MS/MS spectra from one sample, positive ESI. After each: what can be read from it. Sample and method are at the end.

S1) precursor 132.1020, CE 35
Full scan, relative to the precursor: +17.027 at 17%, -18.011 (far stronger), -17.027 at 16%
86.097:100[C5H12N+ loss of CH2O2] 132.102:37[C6H14NO2+ (precursor)] 91.055:35 74.061:30[C3H8NO+ loss of C3H6O] 72.082:29[C4H10N+ loss of C2H4O2] 87.045:26[C4H7O2+ loss of C2H7N] 86.061:10[C4H8NO+ loss of C2H6O] 65.923:10
What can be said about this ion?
Ion C6H14NO2+, likely [M+H]+ of C6H13NO2; structure open. RT 8.1 min.
Candidates for C6H13NO2 [M+H]+, with the chance of each: Leucine, CC(C)CC(N)C(=O)O 12%; 2-(ethylamino)-2-methylpropanoic acid, CCNC(C)(C)C(=O)O 4%; other 84%

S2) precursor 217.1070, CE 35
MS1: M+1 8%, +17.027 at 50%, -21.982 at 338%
155.070:100[C8H11O3+ loss of C2H6O2] 173.081:82[C8H13O4+ loss of C2H4O] 217.107:41[C10H17O5+ (precursor)] 111.044:35[C6H7O2+ loss of C4H10O3] 129.055:28[C6H9O3+ loss of C4H8O2] 89.060:18[C4H9O2+ loss of C6H8O3] 101.060:13[C5H9O2+ loss of C5H8O3] 83.050:9[C5H7O+ loss of C5H10O4] 199.095:7
What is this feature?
[M+H]+ of C10H16O5; best candidate, uncertain: Lactone G (AA-DEG), O=C1CCCCC(=O)OCCOCCO1. A better scan would help confirm this. RT 8.2 min.
Candidates for C10H16O5 [M+H]+, with the chance of each: Lactone G (AA-DEG), O=C1CCCCC(=O)OCCOCCO1 58%; other 42%

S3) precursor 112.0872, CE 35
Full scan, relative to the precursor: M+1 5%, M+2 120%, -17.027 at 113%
95.061:100[C5H7N2+ loss of NH3] 112.087:4[C5H10N3+ (precursor)]
Which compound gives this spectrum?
Tentative composition C5H10N3+. This ion alone may not settle the call. RT 8.3 min.

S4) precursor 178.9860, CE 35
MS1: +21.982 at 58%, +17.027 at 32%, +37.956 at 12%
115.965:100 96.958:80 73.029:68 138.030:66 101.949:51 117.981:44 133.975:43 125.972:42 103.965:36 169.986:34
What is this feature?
Likely inorganic or metal-containing ion. RT 8.3 min.

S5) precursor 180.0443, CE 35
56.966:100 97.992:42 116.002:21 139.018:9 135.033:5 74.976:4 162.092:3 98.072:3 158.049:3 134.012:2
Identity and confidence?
Likely calcium adduct ion: CaC6H10N3O+. RT 8.3 min.

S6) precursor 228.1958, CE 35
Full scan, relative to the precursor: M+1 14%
95.086:100[C7H11+ loss of C6H15NO2] 109.102:41[C8H13+ loss of C5H13NO2] 81.070:32[C6H9+ loss of C7H17NO2] 67.055:25[C5H7+ loss of C8H19NO2] 175.149:24[C13H19+ loss of 2 H2O + NH3] 83.086:20[C6H11+ loss of C7H15NO2] 187.108:20 93.070:19[C7H9+ loss of C6H17NO2] 133.101:17[C10H13+ loss of C3H13NO2] 123.117:17[C9H15+ loss of C4H11NO2]
Which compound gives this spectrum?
Tentative composition C13H26NO2+. This spectrum alone may not be enough to confirm it. RT 8.4 min.

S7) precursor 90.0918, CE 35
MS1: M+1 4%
72.081:100[C4H10N+ loss of H2O] 90.092:90[C4H12NO+ (precursor)] 70.066:5 73.065:1
Best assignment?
Tentatively Dimethylethanolamine, CN(C)CCO or a related isomer (C4H11NO, [M+H]+). Likely class: Organonitrogen compounds. RT 8.4 min.
Candidates for C4H11NO [M+H]+, with the chance of each: Dimethylethanolamine, CN(C)CCO 23%; other 77%

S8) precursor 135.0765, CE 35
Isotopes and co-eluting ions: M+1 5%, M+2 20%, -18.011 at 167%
117.066:100[C4H9N2O2+ loss of H2O] 87.056:39[C3H7N2O+ loss of CH4O2] 135.076:35[C4H11N2O3+ (precursor)] 95.061:29 99.056:17[C4H7N2O+ loss of 2 H2O] 73.066:8 128.148:4 128.919:4
What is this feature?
Ion C4H11N2O3+, likely [M+H]+ of C4H10N2O3; structure open. RT 8.5 min.

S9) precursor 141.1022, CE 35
141.103:100[C7H13N2O+ (precursor)] 112.087:22 113.108:16[C6H13N2+ loss of CO] 100.076:14[C5H10NO+ loss of C2H3N] 85.076:8[C4H9N2+ loss of C3H4O] 72.081:7[C4H10N+ loss of C3H3NO] 98.072:6 82.066:4[C5H8N+ loss of C2H5NO] 60.045:3[C2H6NO+ loss of C5H7N] 96.081:2[C6H10N+ loss of CH3NO]
Which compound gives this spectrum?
Ion formula C7H13N2O+; adduct and structure open. The spectrum may be mixed. RT 8.5 min.

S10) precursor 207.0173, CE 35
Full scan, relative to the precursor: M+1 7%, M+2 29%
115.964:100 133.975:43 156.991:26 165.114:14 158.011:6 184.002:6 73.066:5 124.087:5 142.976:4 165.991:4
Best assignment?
Likely inorganic or metal-containing ion. RT 8.5 min.

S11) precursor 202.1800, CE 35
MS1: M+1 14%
202.180:100[C11H24NO2+ (precursor)] 102.092:38[C5H12NO+ loss of C6H12O] 62.061:10[C2H8NO+ loss of C9H16O] 85.065:3[C5H9O+ loss of C6H15NO] 146.118:2[C7H16NO2+ loss of C4H8]
Which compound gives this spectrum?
Tentatively 4-Hydroxy-1-(2-hydroxyethyl)-2,2,6,6-tetramethylpiperidine, CC1(C)CC(O)CC(C)(C)N1CCO or a related isomer (C11H23NO2, [M+H]+). Likely class: Piperidines. RT 8.5 min.
Candidates for C11H23NO2 [M+H]+, with the chance of each: 4-Hydroxy-1-(2-hydroxyethyl)-2,2,6,6-tetramethylpiperidine, CC1(C)CC(O)CC(C)(C)N1CCO 39%; 1-(2-hydroxyethyl)-2,2,5,6-tetramethylpiperidin-4-ol, CC1C(O)CC(C)(C)N(CCO)C1C 4%; 1-(2-hydroxyethyl)-2,2,5,5-tetramethylpiperidin-4-ol, CC1(C)CN(CCO)C(C)(C)CC1O 4%; other 53%

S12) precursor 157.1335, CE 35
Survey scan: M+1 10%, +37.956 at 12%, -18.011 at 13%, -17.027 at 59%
157.133:100[C8H17N2O+ (precursor)] 59.061:29[C2H7N2+ loss of C6H10O] 95.086:10[C7H11+ loss of CH6N2O] 58.066:6[C3H8N+ loss of C5H9NO] 56.966:5 97.065:4[C6H9O+ loss of C2H8N2] 70.066:4[C4H8N+ loss of C4H9NO] 115.964:4 114.092:4[C6H12NO+ loss of C2H5N] 76.878:3
Best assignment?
Tentative composition C8H17N2O+. This spectrum alone may not be enough to confirm it. RT 8.5 min.

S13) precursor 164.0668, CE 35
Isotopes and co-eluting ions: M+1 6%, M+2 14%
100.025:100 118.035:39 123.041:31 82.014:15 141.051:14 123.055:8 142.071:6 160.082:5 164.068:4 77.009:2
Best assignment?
Likely magnesium adduct ion: MgC6H10N3O+. RT 8.6 min.

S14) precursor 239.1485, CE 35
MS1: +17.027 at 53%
89.060:100[C4H9O2+ loss of C6H14O4] 193.133:24 237.474:13 176.043:13 96.685:12 140.490:12 62.104:11 56.673:10
Which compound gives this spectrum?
[M+H]+ of C10H22O6; best candidate, uncertain: pentaethylene glycol, OCCOCCOCCOCCOCCO. Likely class: Organooxygen compounds. A better scan would help confirm this. RT 8.6 min.
Candidates for C10H22O6 [M+H]+, with the chance of each: pentaethylene glycol, OCCOCCOCCOCCOCCO 52%; other 48%

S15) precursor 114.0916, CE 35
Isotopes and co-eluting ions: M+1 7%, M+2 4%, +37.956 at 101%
114.092:100[C6H12NO+ (precursor)] 72.081:3[C4H10N+ loss of C2H2O] 96.081:3[C6H10N+ loss of H2O] 79.055:3[C6H7+ loss of H2O + NH3] 97.066:2[C6H9O+ loss of NH3] 69.071:1[C5H9+ loss of CH3NO] 86.072:1 74.097:1 73.065:1[C4H9O+ loss of C2H3N] 96.064:1
Identity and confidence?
[M+H]+ of C6H11NO; best candidate, uncertain: Caprolactam, OC1=NCCCCC1. RT 8.6 min.
Candidates for C6H11NO [M+H]+, with the chance of each: Caprolactam, OC1=NCCCCC1 67%; other 33%

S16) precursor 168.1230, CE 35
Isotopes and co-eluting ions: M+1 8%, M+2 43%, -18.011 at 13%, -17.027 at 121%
89.060:100[C4H9O2+ loss of C2H9NO2] 151.096:41[C6H15O4+ loss of NH3] 127.062:40 110.036:27 95.061:17 133.086:11[C6H13O3+ loss of H2O + NH3] 124.147:9 81.923:7 56.039:7
What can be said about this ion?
Tentatively Triethylene glycol, OCCOCCOCCO or a related isomer (C6H14O4, [M+NH4]+). Likely class: Organooxygen compounds. RT 8.7 min.
Candidates for C6H14O4 [M+NH4]+, with the chance of each: Triethylene glycol, OCCOCCOCCO 50%; other 50%

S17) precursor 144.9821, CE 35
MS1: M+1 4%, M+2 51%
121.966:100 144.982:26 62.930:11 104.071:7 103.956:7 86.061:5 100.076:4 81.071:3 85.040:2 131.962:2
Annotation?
Likely inorganic or metal-containing ion. RT 8.7 min.

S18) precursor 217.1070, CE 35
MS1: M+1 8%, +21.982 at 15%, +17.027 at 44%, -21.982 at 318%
155.070:100[C8H11O3+ loss of C2H6O2] 173.081:91[C8H13O4+ loss of C2H4O] 217.107:61[C10H17O5+ (precursor)] 111.044:52[C6H7O2+ loss of C4H10O3] 129.055:27[C6H9O3+ loss of C4H8O2] 89.060:20[C4H9O2+ loss of C6H8O3] 101.060:18[C5H9O2+ loss of C5H8O3] 83.050:11[C5H7O+ loss of C5H10O4] 199.096:8[C10H15O4+ loss of H2O] 83.060:6
Best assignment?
[M+H]+ of C10H16O5; best candidate, uncertain: Lactone G (AA-DEG), O=C1CCCCC(=O)OCCOCCO1. A better scan would help confirm this. RT 8.7 min.
Candidates for C10H16O5 [M+H]+, with the chance of each: Lactone G (AA-DEG), O=C1CCCCC(=O)OCCOCCO1 57%; other 43%

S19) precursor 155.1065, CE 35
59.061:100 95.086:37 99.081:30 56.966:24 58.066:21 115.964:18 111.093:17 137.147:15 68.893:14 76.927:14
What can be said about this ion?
Ion formula C9H15O2+; adduct and structure open. This ion alone may not settle the call. Much of the strong signal is not assigned to this ion. The spectrum may be mixed. RT 8.9 min.

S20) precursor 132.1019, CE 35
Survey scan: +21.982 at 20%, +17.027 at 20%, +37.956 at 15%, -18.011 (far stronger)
86.097:100[C5H12N+ loss of CH2O2] 91.055:70 74.061:39[C3H8NO+ loss of C3H6O] 132.102:32[C6H14NO2+ (precursor)] 72.082:30[C4H10N+ loss of C2H4O2] 87.045:23[C4H7O2+ loss of C2H7N] 114.092:20[C6H12NO+ loss of H2O]
Annotation?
Ion C6H14NO2+, likely [M+H]+ of C6H13NO2; structure open. RT 9.0 min.

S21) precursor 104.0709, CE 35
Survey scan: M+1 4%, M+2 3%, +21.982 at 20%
58.066:100[C3H8N+ loss of CH2O2] 104.071:87[C4H10NO2+ (precursor)] 86.061:56[C4H8NO+ loss of H2O] 60.082:21[C3H10N+ loss of CO2] 62.983:10 87.044:9[C4H7O2+ loss of NH3] 72.960:8
Which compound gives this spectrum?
Ion C4H10NO2+, likely [M+H]+ of C4H9NO2; structure open. RT 9.0 min.

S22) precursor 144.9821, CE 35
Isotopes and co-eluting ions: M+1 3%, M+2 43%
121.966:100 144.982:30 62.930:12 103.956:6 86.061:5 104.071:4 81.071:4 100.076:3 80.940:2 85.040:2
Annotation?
Likely inorganic or metal-containing ion. A better scan would help confirm this. RT 9.1 min.

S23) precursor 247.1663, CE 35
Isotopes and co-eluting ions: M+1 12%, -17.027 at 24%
124.087:100[C6H10N3+ loss of C6H9N3] 165.113:2 207.244:2 79.093:2
Identity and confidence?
Tentative composition C12H19N6+. A better scan would help confirm this. RT 9.1 min.

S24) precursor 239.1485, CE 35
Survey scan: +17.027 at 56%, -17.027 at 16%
89.060:100[C4H9O2+ (piece *CCOCCO)] 193.134:28 133.087:27[C6H13O3+ (piece *CCOCCOCCO)] 190.925:15 78.008:13 54.968:13 50.072:12
Best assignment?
Likely pentaethylene glycol, OCCOCCOCCOCCOCCO (C10H22O6, [M+H]+). RT 9.2 min.
Candidates for C10H22O6 [M+H]+, with the chance of each: pentaethylene glycol, OCCOCCOCCOCCOCCO 71%; other 29%

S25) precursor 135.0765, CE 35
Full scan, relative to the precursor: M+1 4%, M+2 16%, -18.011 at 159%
117.066:100[C4H9N2O2+ loss of H2O] 87.056:52[C3H7N2O+ loss of CH4O2] 135.076:38[C4H11N2O3+ (precursor)] 95.061:32 99.056:23[C4H7N2O+ loss of 2 H2O] 73.065:5 94.046:5 51.063:3
Best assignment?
Ion C4H11N2O3+, likely [M+H]+ of C4H10N2O3; structure open. RT 9.2 min.

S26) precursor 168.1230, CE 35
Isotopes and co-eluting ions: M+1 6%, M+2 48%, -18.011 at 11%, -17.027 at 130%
89.060:100[C4H9O2+ loss of C2H9NO2] 151.097:47[C6H15O4+ loss of NH3] 110.036:34 127.062:28 127.036:19 107.071:13[C4H11O3+ loss of C2H7NO] 127.087:13 133.086:13[C6H13O3+ loss of H2O + NH3] 109.101:9 127.050:9
Annotation?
Tentatively Triethylene glycol, OCCOCCOCCO or a related isomer (C6H14O4, [M+NH4]+). Likely class: Organooxygen compounds. RT 9.2 min.
Candidates for C6H14O4 [M+NH4]+, with the chance of each: Triethylene glycol, OCCOCCOCCO 49%; other 51%

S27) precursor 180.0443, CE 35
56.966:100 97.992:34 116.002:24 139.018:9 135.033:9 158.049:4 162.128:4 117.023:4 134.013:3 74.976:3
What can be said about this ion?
Likely calcium adduct ion: CaC6H10N3O+. RT 9.2 min.

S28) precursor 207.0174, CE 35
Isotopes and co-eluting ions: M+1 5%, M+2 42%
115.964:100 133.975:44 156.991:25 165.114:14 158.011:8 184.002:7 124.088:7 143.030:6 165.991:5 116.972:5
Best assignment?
Likely inorganic or metal-containing ion. RT 9.3 min.

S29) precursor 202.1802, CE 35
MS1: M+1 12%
202.180:100[C11H24NO2+ (precursor)] 102.092:37[C5H12NO+ loss of C6H12O] 62.061:13[C2H8NO+ loss of C9H16O] 85.065:4[C5H9O+ loss of C6H15NO] 123.117:4[C9H15+ loss of C2H9NO2] 149.096:3 55.064:2 57.040:2
Best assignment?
Tentatively 4-Hydroxy-1-(2-hydroxyethyl)-2,2,6,6-tetramethylpiperidine, CC1(C)CC(O)CC(C)(C)N1CCO or a related isomer (C11H23NO2, [M+H]+). Likely class: Piperidines. RT 9.3 min.
Candidates for C11H23NO2 [M+H]+, with the chance of each: 4-Hydroxy-1-(2-hydroxyethyl)-2,2,6,6-tetramethylpiperidine, CC1(C)CC(O)CC(C)(C)N1CCO 39%; 1-(2-hydroxyethyl)-2,2,5,6-tetramethylpiperidin-4-ol, CC1C(O)CC(C)(C)N(CCO)C1C 4%; 1-(2-hydroxyethyl)-2,2,5,5-tetramethylpiperidin-4-ol, CC1(C)CN(CCO)C(C)(C)CC1O 4%; other 53%

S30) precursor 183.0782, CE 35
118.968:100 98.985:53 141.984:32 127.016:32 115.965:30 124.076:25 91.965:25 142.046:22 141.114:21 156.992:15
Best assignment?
Ion formula C6H16O4P+; adduct and structure open. Much of the strong signal is not assigned to this ion. The spectrum may be mixed. RT 9.3 min.

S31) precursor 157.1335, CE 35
157.134:100[C8H17N2O+ (precursor)] 59.061:21[C2H7N2+ loss of C6H10O] 95.086:14[C7H11+ loss of CH6N2O] 115.964:7 116.071:6 56.966:5 117.865:5 88.886:4
What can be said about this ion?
Tentative composition C8H17N2O+. This spectrum alone may not be enough to confirm it. The spectrum may be mixed. RT 9.4 min.

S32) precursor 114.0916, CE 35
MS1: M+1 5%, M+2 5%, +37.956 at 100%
114.092:100[C6H12NO+ (precursor)] 72.081:5[C4H10N+ loss of C2H2O] 79.055:4[C6H7+ loss of H2O + NH3] 96.081:3[C6H10N+ loss of H2O] 69.071:1[C5H9+ loss of CH3NO] 97.066:1[C6H9O+ loss of NH3] 60.045:1[C2H6NO+ loss of C4H6] 74.097:1 73.066:1[C4H9O+ loss of C2H3N] 97.077:1
What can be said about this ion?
[M+H]+ of C6H11NO; best candidate, uncertain: Caprolactam, OC1=NCCCCC1. RT 9.4 min.
Candidates for C6H11NO [M+H]+, with the chance of each: Caprolactam, OC1=NCCCCC1 69%; other 31%

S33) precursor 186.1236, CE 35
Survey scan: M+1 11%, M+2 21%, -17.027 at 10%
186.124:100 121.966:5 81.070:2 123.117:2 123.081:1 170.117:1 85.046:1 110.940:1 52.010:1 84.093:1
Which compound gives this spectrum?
Tentative composition C8H16N3O2+. This ion alone may not settle the call. RT 9.5 min.

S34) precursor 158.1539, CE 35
95.086:100[C7H11+ loss of C2H9NO] 158.154:95[C9H20NO+ (precursor)] 99.081:15[C6H11O+ loss of C3H9N] 58.066:14[C3H8N+ loss of C6H12O] 117.103:12 141.091:9 123.081:7 102.092:6[C5H12NO+ loss of C4H8] 100.076:6[C5H10NO+ loss of C4H10] 112.076:5
Which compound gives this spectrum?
Ion C9H20NO+, likely [M+H]+ of C9H19NO; structure open. The spectrum may be mixed. RT 9.5 min.

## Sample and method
Run details: blank injection
MassIVE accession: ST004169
